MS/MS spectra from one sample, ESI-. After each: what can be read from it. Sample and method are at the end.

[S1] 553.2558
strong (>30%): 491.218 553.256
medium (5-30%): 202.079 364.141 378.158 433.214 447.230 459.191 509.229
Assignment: Ranked ion formulas (unconfirmed): C30H37N2O8- (score 0.83, explains 91%). If right, neutral C30H38N2O8, [M-H]-.

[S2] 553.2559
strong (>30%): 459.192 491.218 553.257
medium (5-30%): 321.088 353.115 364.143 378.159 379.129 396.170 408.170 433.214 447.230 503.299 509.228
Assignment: Ranked ion formulas (unconfirmed): C30H37N2O8- (score 0.87, explains 90%). If right, neutral C30H38N2O8, [M-H]-.

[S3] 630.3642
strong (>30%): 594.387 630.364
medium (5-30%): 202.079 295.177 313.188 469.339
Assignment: Losses from the precursor: HCl to 594.387. Ion formula probably C30H53ClN5O7-.
Chance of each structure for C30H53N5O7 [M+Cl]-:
CCCCCCCC1OC(=O)C(CC(C)C)NC(=O)C(C(C)C)NC(=O)C(C)NC(=O)C(C)NC(=O)CNC(=O)C1C, p=0.05
emericellamide D, CCCCCCC(C)C1CC(=O)NCC(=O)NC(C(C)C)C(=O)NC(CC(C)C)C(=O)NC(C)C(=O)NC(C)C(=O)O1, p=0.04
CCCCCCCCCC1OC(=O)C(C)NC(=O)C(C)NC(=O)C(CC(C)C)NC(=O)C(C(C)C)NC(=O)CNC1=O (in silico), p=0.03
something else, p=0.88

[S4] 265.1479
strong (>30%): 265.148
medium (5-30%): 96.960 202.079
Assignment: [M-H]- of C12H26O4S; probably Dodecyl sulfate, CCCCCCCCCCCCOS(=O)(=O)O or a near isomer. A better scan would help confirm this.
Chance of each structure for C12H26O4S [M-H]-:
Dodecyl sulfate, CCCCCCCCCCCCOS(=O)(=O)O, p=0.78
something else, p=0.22

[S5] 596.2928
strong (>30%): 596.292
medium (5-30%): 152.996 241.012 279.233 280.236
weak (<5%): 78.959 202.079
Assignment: Probably LPI 18:2, C27H49O12P, as [M-H]-. What was isolated is the M+1 isotope of that ion.

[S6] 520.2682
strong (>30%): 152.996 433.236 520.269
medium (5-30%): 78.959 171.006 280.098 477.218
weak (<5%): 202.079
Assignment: Tentatively the lipid LPS 18:2 (C24H44NO9P, [M-H]-).

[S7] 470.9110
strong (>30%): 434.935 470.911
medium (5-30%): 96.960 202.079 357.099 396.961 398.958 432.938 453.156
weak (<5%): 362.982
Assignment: Likely inorganic or metal-containing ion.

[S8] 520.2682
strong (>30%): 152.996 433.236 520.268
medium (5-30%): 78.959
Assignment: Tentatively the lipid LPS 18:2 (C24H44NO9P, [M-H]-).

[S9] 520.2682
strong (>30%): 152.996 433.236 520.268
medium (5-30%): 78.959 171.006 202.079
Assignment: Tentatively the lipid LPS 18:2 (C24H44NO9P, [M-H]-).

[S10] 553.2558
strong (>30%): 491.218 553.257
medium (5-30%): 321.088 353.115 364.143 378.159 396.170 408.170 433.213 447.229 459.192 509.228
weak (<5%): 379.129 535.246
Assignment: Ranked ion formulas (unconfirmed): C30H37N2O8- (score 0.90, explains 90%). If right, neutral C30H38N2O8, [M-H]-.

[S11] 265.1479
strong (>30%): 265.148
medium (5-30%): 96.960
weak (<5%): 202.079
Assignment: [M-H]- of C12H26O4S; probably Dodecyl sulfate, CCCCCCCCCCCCOS(=O)(=O)O or a near isomer. A better scan would help confirm this.
Chance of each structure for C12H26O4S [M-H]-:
Dodecyl sulfate, CCCCCCCCCCCCOS(=O)(=O)O, p=0.78
something else, p=0.22

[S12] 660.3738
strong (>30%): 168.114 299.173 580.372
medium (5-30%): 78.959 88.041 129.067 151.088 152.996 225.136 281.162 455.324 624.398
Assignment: Losses from the precursor: HCl to 624.398. Likely formula C31H55N5O8 ([M+Cl]-, ion C31H55ClN5O8-).

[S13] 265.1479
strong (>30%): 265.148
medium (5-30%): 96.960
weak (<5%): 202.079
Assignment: [M-H]- of C12H26O4S; probably Dodecyl sulfate, CCCCCCCCCCCCOS(=O)(=O)O or a near isomer. A better scan would help confirm this.
Chance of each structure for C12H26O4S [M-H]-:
Dodecyl sulfate, CCCCCCCCCCCCOS(=O)(=O)O, p=0.78
something else, p=0.22

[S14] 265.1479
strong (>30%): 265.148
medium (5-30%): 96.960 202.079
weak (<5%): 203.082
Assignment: [M-H]- of C12H26O4S; probably Dodecyl sulfate, CCCCCCCCCCCCOS(=O)(=O)O or a near isomer.
Chance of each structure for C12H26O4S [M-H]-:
Dodecyl sulfate, CCCCCCCCCCCCOS(=O)(=O)O, p=0.83
something else, p=0.17

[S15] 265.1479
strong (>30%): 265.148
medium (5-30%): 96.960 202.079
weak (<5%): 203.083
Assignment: [M-H]- of C12H26O4S; probably Dodecyl sulfate, CCCCCCCCCCCCOS(=O)(=O)O or a near isomer.
Chance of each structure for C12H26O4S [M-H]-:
Dodecyl sulfate, CCCCCCCCCCCCOS(=O)(=O)O, p=0.83
something else, p=0.17
